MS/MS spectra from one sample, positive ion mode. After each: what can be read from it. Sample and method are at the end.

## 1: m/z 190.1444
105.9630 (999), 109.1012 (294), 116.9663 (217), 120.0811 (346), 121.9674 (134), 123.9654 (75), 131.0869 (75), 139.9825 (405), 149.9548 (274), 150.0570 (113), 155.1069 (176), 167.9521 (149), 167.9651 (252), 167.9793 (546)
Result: Best ion formula, uncertain: C9H20NO3+. The call may need more than this one scan. Some main peaks are unassigned, so the spectrum may be mixed. RT 2.0 min.

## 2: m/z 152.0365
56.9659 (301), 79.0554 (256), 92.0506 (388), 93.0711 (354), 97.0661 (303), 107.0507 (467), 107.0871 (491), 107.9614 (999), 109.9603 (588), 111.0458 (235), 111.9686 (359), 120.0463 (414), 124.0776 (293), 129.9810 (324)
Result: Unknown. RT 2.0 min.

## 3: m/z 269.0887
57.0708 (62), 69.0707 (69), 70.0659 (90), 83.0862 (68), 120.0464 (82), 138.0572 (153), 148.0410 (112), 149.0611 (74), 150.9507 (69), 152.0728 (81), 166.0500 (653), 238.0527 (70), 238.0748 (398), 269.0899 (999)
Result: Composition C13H14N2NaO3+; not identified further. Another ion of the same compound would help confirm this. RT 2.0 min.

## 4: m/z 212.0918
70.0658 (44, C4H8N+), 88.0758 (268, C4H10NO+), 91.0545 (168, C7H7+), 92.0502 (82, C6H6N+), 107.0868 (43), 120.0447 (322, C7H6NO+ loss of C3H8O3), 124.0774 (137), 149.9413 (45), 152.0707 (999, C8H10NO2+ loss of C2H4O2), 153.0764 (79), 166.0523 (191), 166.0883 (46), 180.0656 (331, C9H10NO3+ loss of CH4O), 212.0953 (206)
Result: Likely formula C10H13NO4 ([M+H]+, ion C10H14NO4+). This scan alone may not settle the call. Estimated probability 0.90. RT 2.1 min.

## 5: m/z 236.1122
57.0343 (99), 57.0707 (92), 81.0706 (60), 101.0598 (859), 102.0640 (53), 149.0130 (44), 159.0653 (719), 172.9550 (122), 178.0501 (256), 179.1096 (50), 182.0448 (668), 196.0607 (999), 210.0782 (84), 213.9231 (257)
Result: Best ion formula, uncertain: C9H18NO6+. Some main peaks are unassigned, so the spectrum may be mixed. RT 2.1 min.

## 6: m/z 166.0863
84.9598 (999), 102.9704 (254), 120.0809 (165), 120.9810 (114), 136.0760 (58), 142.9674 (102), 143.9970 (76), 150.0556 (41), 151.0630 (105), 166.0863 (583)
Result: Composition C9H12NO2+; not identified further. Some main peaks are unassigned, so the spectrum may be mixed. RT 2.1 min.

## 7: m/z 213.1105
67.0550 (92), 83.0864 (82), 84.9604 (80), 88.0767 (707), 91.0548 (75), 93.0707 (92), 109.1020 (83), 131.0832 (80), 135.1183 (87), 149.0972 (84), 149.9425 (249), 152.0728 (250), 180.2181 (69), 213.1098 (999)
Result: Low-mass fragments fit 88.0767 C4H10NO+, 83.0864 C6H11+. RT 2.2 min.

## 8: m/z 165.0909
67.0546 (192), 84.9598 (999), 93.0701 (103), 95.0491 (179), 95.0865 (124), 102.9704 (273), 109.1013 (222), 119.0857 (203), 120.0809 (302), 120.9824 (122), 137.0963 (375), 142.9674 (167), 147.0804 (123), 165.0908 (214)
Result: Losses from the precursor: H2O to 147.0804, CO to 137.0963, CH2O2 to 119.0857. Low-mass fragments fit 120.0809 C8H10N+, 119.0857 C9H11+, 109.1013 C8H13+, 95.0865 C7H11+, 93.0701 C7H9+, 67.0546 C5H7+. Possible markers: 120.0809 (phenylalanine immonium). RT 2.2 min.

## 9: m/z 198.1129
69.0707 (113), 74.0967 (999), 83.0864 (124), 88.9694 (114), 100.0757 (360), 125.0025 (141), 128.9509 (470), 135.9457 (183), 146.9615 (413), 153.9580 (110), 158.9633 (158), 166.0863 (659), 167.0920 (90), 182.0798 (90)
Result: Losses from the precursor: CH4O to 166.0863, C5H7NO3 to 69.0707. Low-mass fragments fit 83.0864 C6H11+, 74.0967 C4H12N+, 69.0707 C5H9+. RT 2.2 min.

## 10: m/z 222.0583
155.9747 (88), 176.0529 (73, C10H10NS+ loss of CH2O2), 177.9567 (70), 200.9726 (85), 204.0480 (999, C11H10NOS+ loss of H2O), 205.0511 (143), 222.0584 (543, precursor)
Result: Likely formula C11H11NO2S ([M+H]+, ion C11H12NO2S+). Estimated probability 0.89. RT 2.3 min.

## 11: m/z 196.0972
113.9639 (131), 121.0538 (76), 131.9762 (106), 149.0473 (484, C8H7NO2+•), 149.9635 (97), 150.0530 (64), 166.0875 (48), 167.0602 (339), 172.9550 (102), 172.9800 (63), 181.0734 (999, C9H11NO3+•), 182.0773 (128), 196.0971 (539, precursor)
Result: Likely formula C10H13NO3 ([M+H]+, ion C10H14NO3+). Estimated probability 0.81. RT 2.3 min.

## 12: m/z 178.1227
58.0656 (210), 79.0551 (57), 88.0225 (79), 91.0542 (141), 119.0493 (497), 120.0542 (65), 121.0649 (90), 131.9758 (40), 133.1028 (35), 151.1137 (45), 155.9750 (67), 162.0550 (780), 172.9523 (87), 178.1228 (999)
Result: Likely formula C11H15NO ([M+H]+, ion C11H16NO+). RT 2.3 min.

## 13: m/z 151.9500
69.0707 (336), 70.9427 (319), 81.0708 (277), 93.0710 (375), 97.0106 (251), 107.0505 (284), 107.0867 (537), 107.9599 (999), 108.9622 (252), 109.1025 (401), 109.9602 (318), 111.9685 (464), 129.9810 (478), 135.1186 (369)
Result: Reads as inorganic or metal-containing ion. This scan alone may not settle the call. Estimated probability 0.78. RT 2.4 min.

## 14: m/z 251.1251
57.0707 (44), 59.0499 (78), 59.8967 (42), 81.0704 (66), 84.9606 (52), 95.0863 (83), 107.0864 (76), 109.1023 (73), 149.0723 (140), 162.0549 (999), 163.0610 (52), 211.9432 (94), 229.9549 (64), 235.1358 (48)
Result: Low-mass fragments fit 107.0864 C8H11+, 95.0863 C7H11+, 81.0704 C6H9+, 59.0499 C3H7O+. RT 2.5 min.

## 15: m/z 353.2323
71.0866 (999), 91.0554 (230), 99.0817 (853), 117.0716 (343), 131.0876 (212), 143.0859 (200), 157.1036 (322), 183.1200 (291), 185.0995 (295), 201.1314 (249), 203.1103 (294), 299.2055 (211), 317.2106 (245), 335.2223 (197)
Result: Composition C20H33O5+; not identified further. Another ion of the same compound would help confirm this. RT 2.5 min.

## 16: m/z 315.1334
85.0285 (487, C4H5O2+), 210.0919 (208, C14H12NO+), 227.1179 (999, C14H15N2O+ loss of C3H4O3), 228.1219 (192), 253.1372 (183), 255.1124 (727, C15H15N2O2+ loss of C2H4O2), 256.1160 (182), 269.1281 (841, C16H17N2O2+ loss of CH2O2), 270.1374 (188, C16H18N2O2+•), 272.1147 (167, C15H16N2O3+•), 283.1061 (166, C16H15N2O3+ loss of CH4O), 287.1383 (442, C16H19N2O3+ loss of CO), 297.1226 (478, C17H17N2O3+ loss of H2O), 315.1324 (178, precursor)
Result: Likely formula C17H18N2O4 ([M+H]+, ion C17H19N2O4+). This scan alone may not settle the call. Estimated probability 0.89. RT 2.5 min.
Structure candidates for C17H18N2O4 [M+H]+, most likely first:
  C=CC1=C(C)C(=O)NC1=Cc1[nH]c(C=O)c(CCC(=O)O)c1C, p=16%
  C=CC1=C(C)C(=Cc2[nH]c(C=O)c(CCC(=O)O)c2C)NC1=O, p=8%
  other, p=76%

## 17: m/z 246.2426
57.0708 (26, C4H9+), 70.0655 (28), 85.1017 (5, C6H13+), 88.0757 (78), 102.0915 (26), 106.0863 (54), 124.0870 (106), 228.2322 (56, C14H30NO+ loss of H2O), 229.2386 (13), 246.2424 (999, precursor)
Result: Composition C14H32NO2+; not identified further. Estimated probability 1.00. RT 2.5 min.

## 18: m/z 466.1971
76.0222 (88), 121.8588 (48), 163.0886 (226), 189.1053 (55), 284.1187 (66, C19H14N3+), 285.1275 (260, C21H17O+), 286.1298 (78), 297.1275 (87), 304.1227 (331), 319.1342 (64), 343.1314 (175, C19H15N6O+), 391.1577 (67, C25H19N4O+ loss of CH5N3O), 406.1837 (250), 466.1970 (999, precursor)
Result: Best ion formula, uncertain: C26H24N7O2+. Estimated probability 0.64. RT 2.6 min.
Structure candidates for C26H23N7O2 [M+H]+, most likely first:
  N#CC(=CC1CC1)C(=O)NCCn1nc(-c2ccc(Oc3ccccc3)cc2)c2c(N)ncnc21, p=21%
  C=C(C#N)C(=O)N1CCCC(n2nc(-c3ccc(Oc4ccccc4)cc3)c3c(N)ncnc32)C1, p=4%
  other, p=75%

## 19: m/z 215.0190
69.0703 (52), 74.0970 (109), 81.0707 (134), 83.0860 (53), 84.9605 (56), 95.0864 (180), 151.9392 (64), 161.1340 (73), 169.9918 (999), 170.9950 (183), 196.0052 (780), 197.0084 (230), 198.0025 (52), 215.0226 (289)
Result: Unknown. RT 2.6 min.

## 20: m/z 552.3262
70.0659 (42, C4H8N+), 84.0453 (43, C4H6NO+), 84.0816 (47, C5H10N+), 86.0965 (157, C5H12N+), 104.1070 (562, C5H14NO+), 125.0001 (54, C2H6O4P+), 184.0735 (999, C5H15NO4P+), 185.0772 (63)
Result: A weak lead: LPC 18:2;O2, C26H50NO9P, [M+H]+. Estimated probability 0.90. RT 2.6 min.

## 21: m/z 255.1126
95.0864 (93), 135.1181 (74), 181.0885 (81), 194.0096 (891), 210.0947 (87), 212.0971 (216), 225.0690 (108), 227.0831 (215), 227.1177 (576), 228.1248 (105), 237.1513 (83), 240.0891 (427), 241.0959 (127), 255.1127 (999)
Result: Likely formula C15H14N2O2 ([M+H]+, ion C15H15N2O2+). RT 2.6 min.

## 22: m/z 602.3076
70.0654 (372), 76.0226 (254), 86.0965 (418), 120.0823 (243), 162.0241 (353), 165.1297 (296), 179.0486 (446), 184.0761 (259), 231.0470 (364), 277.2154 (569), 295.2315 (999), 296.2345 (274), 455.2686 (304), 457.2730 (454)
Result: Low-mass fragments fit 86.0965 C5H12N+, 70.0654 C4H8N+. Possible markers: 70.0654 (proline immonium). RT 2.6 min.

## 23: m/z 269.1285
69.0344 (203, C4H5O+), 95.0865 (184, C7H11+), 111.0450 (94, C6H7O2+), 121.1026 (80), 129.0561 (100), 135.1186 (86), 196.1139 (177), 209.0856 (94), 224.1072 (761, C15H14NO+ loss of CH3NO), 226.1104 (569, C14H14N2O+•), 241.1331 (403, C15H17N2O+ loss of CO), 252.2338 (79), 254.1069 (98), 269.1282 (999, precursor)
Result: Likely formula C16H16N2O2 ([M+H]+, ion C16H17N2O2+). Estimated probability 0.77. RT 2.7 min.
Structure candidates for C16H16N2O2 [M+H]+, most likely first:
  CC1=CC(C)=NC1=C1C(=O)C(c2[nH]c(C)cc2C)C1=O, p=14%
  CC1=CC(=NN=C2C=C(C)C(=O)C(C)=C2)C=C(C)C1=O (in silico), p=5%
  other, p=81%

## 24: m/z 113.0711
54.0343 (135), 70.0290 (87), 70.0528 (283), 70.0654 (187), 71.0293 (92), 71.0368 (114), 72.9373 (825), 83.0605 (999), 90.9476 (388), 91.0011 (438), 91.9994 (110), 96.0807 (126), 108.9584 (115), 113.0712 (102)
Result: Likely formula C5H8N2O ([M+H]+, ion C5H9N2O+). RT 2.7 min.

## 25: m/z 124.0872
56.0499 (120, C3H6N+ loss of C3H4N2), 56.9652 (101), 80.0496 (176, C5H6N+ loss of CH4N2), 81.0448 (126, C4H5N2+ loss of C2H5N), 82.0526 (684), 83.0604 (518, C4H7N2+ loss of C2H3N), 84.0566 (83, C3H6N3+ loss of C3H4), 84.9597 (897), 96.0683 (92), 97.0761 (131, C5H9N2+ loss of HCN), 102.9703 (300), 107.0616 (85), 120.9809 (147), 124.0871 (999, precursor)
Result: Best ion formula, uncertain: C6H10N3+. Estimated probability 0.69. RT 2.8 min.

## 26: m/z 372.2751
67.0546 (341, C5H7+), 69.0702 (351, C5H9+), 81.0700 (508, C6H9+), 91.0542 (449, C7H7+), 93.0700 (395, C7H9+), 95.0856 (320, C7H11+), 117.0700 (431, C9H9+), 119.0858 (388, C9H11+), 133.1030 (930), 143.0859 (369, C11H11+), 161.0984 (999), 179.1070 (393, C11H15O2+), 301.2155 (609, C20H29O2+ loss of H9NO3), 355.2628 (323)
Result: Likely formula C20H34O5 ([M+NH4]+, ion C20H38NO5+). Estimated probability 0.90. RT 2.8 min.
Structure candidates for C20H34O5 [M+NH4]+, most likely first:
  13,14-dihydro-15-keto-PGF2alpha (LMFA03010027), CCCCCC(=O)CCC1C(O)CC(O)C1CC=CCCCC(=O)O, p=34%
  other, p=66%

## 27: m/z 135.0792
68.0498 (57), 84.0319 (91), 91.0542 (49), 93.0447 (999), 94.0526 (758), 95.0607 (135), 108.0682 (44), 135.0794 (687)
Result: Low-mass fragments fit 95.0607 C5H7N2+, 93.0447 C5H5N2+, 68.0498 C4H6N+. RT 2.8 min.

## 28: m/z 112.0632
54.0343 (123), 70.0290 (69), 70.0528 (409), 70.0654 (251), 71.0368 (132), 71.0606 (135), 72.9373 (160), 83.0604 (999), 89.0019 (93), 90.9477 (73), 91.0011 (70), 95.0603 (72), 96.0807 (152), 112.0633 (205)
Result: Losses from the precursor: C2H2O to 70.0528. Low-mass fragments fit 95.0603 C5H7N2+, 83.0604 C4H7N2+, 71.0606 C3H7N2+, 70.0654 C4H8N+, 70.0290 C3H4NO+, 54.0343 C3H4N+. Possible markers: 70.0654 (proline immonium). RT 2.8 min.

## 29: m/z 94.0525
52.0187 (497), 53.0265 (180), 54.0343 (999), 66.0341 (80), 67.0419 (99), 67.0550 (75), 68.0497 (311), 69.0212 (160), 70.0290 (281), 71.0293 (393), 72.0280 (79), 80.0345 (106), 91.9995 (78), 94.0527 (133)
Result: Low-mass fragments fit 66.0341 C4H4N+, 54.0343 C3H4N+, 52.0187 C3H2N+. RT 2.8 min.

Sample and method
Sample origin: Mus musculus
MS platform: Q-Exactive
Preparation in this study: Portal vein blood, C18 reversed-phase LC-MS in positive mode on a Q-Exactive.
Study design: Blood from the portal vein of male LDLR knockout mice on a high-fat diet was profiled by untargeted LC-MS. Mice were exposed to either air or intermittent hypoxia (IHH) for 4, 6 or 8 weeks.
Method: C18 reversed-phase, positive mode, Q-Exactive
Material: portal vein blood
Treatment: air (control)
Time: 4 weeks
Genotype: LDLR knockout
Medium: high-fat diet
Latitude and longitude as deposited: 32.84 N, 117.26 W
Title: Mouse Blood Metabolites
MassIVE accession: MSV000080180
